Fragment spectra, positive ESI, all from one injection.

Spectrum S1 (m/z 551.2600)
97.0303  14
171.1144  10
218.9182  9
221.0815  8 [C12H13O4+]
235.1386  13
254.0318  6
323.1449  5 [C15H24NaO6+]
345.1998  11
346.2040  8
354.8670  8
357.2858  8
368.8966  10
370.1219  8
374.8602  7
397.2408  7
415.2807  9
416.3071  7
426.0138  12
431.2392  7 [C23H36NaO6+]
433.2925  10
437.2645  100 [C26H38NaO4+]
438.2610  22 [C24H38O7+•]
439.2558  7
447.0058  10
455.2754  7
505.2507  16
508.2242  10
532.1278  9
Annotation: Ion formula probably C30H40NaO8+. This scan alone may not settle the call. Eluted at 6.1 min.

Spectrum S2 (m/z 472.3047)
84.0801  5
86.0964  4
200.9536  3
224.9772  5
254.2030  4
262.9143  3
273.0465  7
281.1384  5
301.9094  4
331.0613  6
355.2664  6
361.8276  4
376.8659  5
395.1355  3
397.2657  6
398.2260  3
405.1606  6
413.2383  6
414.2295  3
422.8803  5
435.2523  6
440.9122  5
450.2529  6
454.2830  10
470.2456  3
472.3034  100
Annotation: Ion formula probably C26H43NNaO5+. This scan alone may not settle the call. Eluted at 5.1 min.

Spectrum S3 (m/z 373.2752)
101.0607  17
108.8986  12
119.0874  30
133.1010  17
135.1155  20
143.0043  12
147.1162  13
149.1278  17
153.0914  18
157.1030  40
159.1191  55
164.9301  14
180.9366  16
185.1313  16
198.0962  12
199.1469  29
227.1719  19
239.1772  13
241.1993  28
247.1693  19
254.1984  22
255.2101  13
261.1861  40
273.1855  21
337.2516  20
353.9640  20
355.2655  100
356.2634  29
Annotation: The ion is C24H37O3+. Much of the strong signal is not assigned to this ion. Eluted at 5.6 min.

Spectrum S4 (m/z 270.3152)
85.1025  2
102.1275  4 [C6H16N+]
123.1187  2
142.9790  2
184.2093  4
186.2226  38 [C12H28N+]
187.2221  3
254.2586  2
270.3153  100 [C18H40N+ precursor]
Annotation: The ion is C18H40N+. This scan alone may not settle the call. Eluted at 5.4 min.

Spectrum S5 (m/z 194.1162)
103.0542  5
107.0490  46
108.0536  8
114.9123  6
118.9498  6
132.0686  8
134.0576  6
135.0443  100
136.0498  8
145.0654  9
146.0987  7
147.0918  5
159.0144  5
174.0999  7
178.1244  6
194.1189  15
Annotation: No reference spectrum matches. Formula: undetermined. Fragments with one fitting formula: 147.0918 C9H11N2+, 103.0542 C8H7+. Eluted at 5.3 min.

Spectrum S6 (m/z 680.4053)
245.1507  5
319.2374  5
355.2634  100 [C24H35O2+]
356.2665  32
357.2701  7
373.2699  27
374.2743  11
401.7477  4
410.2576  14
428.2689  7
428.7618  6
437.2711  7
447.2387  8 [C25H35O7+]
448.2364  4
456.7472  6
465.2518  15
479.7930  5
540.7603  4
545.2084  4
614.3875  4 [C32H56NO10+]
623.4015  4
633.3856  6
634.3876  5
651.3699  5 [C35H55O11+]
652.3819  5
Annotation: Ion formula probably C36H58NO11+. This scan alone may not settle the call. Eluted at 4.9 min.

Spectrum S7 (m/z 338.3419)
79.0544  20 [C6H7+]
81.0702  14 [C6H9+]
83.0855  100 [C6H11+]
84.0863  16
86.0611  23
93.0704  21 [C7H9+]
95.0857  62 [C7H11+]
96.0885  21
97.0657  41 [C6H9O+]
97.1009  66 [C7H13+]
100.0747  25 [C5H10NO+]
107.0796  17
109.1023  28
111.0798  15 [C7H11O+]
111.1187  16
114.0953  32
121.1015  48 [C9H13+]
125.0958  31 [C8H13O+]
128.1056  23
135.1176  79 [C10H15+]
142.1221  46 [C8H16NO+]
149.1337  34
151.1532  15
155.1493  13
194.1972  19
198.1852  21 [C12H24NO+]
303.3022  17
321.3206  36
Annotation: Ion C22H44NO+, likely [M+H]+ of C22H43NO; structure open. Class: Fatty Acyls. Eluted at 6.2 min.

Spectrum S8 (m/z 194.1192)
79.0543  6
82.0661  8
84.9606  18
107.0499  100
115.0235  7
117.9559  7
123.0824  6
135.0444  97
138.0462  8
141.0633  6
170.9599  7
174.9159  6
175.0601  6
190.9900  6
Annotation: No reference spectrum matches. Formula: undetermined. Fragments with one fitting formula: 107.0499 C7H7O+, 79.0543 C6H7+. Eluted at 5.4 min.

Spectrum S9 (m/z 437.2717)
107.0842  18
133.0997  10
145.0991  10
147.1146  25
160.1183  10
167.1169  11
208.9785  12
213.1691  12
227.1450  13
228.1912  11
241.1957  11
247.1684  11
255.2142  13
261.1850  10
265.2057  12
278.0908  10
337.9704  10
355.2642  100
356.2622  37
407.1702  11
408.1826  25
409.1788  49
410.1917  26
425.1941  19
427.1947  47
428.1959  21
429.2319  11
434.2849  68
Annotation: Ion formula probably C25H41O4S+. This scan alone may not settle the call. Much of the strong signal is not assigned to this ion. Eluted at 4.9 min.

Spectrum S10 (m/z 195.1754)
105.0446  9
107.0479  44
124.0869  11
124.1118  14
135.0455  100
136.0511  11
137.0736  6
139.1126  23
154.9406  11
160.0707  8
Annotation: Ion formula probably C13H23O+. This scan alone may not settle the call. Much of the strong signal is not assigned to this ion. Eluted at 6.2 min.

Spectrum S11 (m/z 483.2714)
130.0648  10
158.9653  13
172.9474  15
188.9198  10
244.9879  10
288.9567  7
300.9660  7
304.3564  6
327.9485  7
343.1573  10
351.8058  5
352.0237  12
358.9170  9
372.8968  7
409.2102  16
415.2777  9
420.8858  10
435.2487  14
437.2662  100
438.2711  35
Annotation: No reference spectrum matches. Candidate ion formulas, none certain: C24H39N2O8+, score 0.27. Precursor loses CH2O2 to 437.2662. Fragments with one fitting formula: 130.0648 C9H8N+. Eluted at 5.9 min.

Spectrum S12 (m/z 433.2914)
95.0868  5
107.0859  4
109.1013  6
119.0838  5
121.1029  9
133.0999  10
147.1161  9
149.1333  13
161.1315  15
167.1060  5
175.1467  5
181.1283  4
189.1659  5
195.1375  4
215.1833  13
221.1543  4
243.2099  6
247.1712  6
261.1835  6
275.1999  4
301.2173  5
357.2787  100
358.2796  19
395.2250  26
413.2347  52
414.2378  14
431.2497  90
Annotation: The ion is C24H42NaO5+. Another ion of the same compound would help confirm this. Much of the strong signal is not assigned to this ion. Eluted at 6.0 min.

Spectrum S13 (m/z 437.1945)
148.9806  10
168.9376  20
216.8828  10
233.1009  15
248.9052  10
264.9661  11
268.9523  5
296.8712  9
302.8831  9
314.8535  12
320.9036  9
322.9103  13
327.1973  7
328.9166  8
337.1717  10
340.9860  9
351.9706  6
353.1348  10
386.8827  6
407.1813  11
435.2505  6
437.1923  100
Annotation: Ion formula probably C24H30NaO6+. This scan alone may not settle the call. Eluted at 5.5 min.

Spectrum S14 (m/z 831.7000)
86.0968  8 [C5H12N+]
90.9767  9
128.9540  7
129.9873  6
154.1007  7
156.9056  6
158.9683  7 [CH4O7P+]
184.0741  100 [C5H15NO4P+]
185.0785  16
189.0542  7 [C11H9O3+]
226.9525  11
310.9300  7
358.0763  6
362.9495  9
374.9018  6
389.1990  7
403.4835  6
427.9579  7
469.1858  7
550.8584  6
604.6035  9 [C40H78NO2+]
614.8840  7
618.1705  6
630.6245  6
633.0040  8
666.4838  7
778.0626  7
831.6960  13 [C47H96N2O7P+ precursor]
Annotation: Ion formula probably C47H96N2O7P+. This scan alone may not settle the call. Eluted at 6.2 min.

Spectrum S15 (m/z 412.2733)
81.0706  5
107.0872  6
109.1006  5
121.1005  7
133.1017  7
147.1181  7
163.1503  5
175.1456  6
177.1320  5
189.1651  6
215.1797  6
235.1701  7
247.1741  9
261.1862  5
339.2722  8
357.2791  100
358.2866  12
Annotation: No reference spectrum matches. Formula: undetermined. Fragments with one fitting formula: 133.1017 C10H13+, 121.1005 C9H13+, 109.1006 C8H13+. Eluted at 6.0 min.

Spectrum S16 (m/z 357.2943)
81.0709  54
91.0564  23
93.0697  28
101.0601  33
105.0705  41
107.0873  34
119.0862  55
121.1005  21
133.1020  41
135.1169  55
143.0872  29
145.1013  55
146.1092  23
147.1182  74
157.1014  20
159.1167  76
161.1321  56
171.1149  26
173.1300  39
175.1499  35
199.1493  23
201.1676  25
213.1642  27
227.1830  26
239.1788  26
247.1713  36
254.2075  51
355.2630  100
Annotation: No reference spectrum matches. Formula: undetermined. Fragments with one fitting formula: 157.1014 C12H13+, 145.1013 C11H13+, 135.1169 C10H15+, 133.1020 C10H13+, 121.1005 C9H13+, 119.0862 C9H11+, 105.0705 C8H9+, 101.0601 C5H9O2+, 93.0697 C7H9+. Eluted at 5.1 min.

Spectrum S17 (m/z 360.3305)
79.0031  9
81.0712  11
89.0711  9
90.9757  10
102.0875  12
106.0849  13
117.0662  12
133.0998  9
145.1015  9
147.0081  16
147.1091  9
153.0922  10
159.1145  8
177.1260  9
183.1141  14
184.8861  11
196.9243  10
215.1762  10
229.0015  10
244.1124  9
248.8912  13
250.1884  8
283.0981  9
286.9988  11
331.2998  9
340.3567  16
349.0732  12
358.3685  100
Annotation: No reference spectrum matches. Formula: undetermined. Fragments with one fitting formula: 145.1015 C11H13+, 89.0711 C3H9N2O+. Eluted at 6.3 min.

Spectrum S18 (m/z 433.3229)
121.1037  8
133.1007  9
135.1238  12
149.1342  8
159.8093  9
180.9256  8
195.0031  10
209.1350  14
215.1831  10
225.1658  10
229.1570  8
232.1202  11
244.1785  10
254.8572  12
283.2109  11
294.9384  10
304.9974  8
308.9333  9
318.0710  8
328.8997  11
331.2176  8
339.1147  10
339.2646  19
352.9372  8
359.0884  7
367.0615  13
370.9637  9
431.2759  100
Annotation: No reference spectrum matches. Formula: undetermined. Fragments with one fitting formula: 133.1007 C10H13+. Eluted at 5.1 min.

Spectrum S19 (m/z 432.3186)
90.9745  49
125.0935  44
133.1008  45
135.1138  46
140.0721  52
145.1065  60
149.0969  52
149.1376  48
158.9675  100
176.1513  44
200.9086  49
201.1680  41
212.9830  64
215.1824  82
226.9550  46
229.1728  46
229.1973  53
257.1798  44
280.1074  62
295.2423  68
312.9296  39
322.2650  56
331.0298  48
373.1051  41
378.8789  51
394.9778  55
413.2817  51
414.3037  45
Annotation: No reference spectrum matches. Formula: undetermined. Fragments with one fitting formula: 149.0969 C10H13O+, 133.1008 C10H13+. Eluted at 5.1 min.

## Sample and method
MS platform: maXis
Study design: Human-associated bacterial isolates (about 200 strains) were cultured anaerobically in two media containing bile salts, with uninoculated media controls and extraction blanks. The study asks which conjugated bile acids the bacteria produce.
Run type: medium control
Medium: fecal culture medium with bile salts
Method: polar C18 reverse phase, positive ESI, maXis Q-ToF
Time: 72 h anaerobic incubation
Extract: methanol
Strain: Bacteroides sp. 2_1_16
Study: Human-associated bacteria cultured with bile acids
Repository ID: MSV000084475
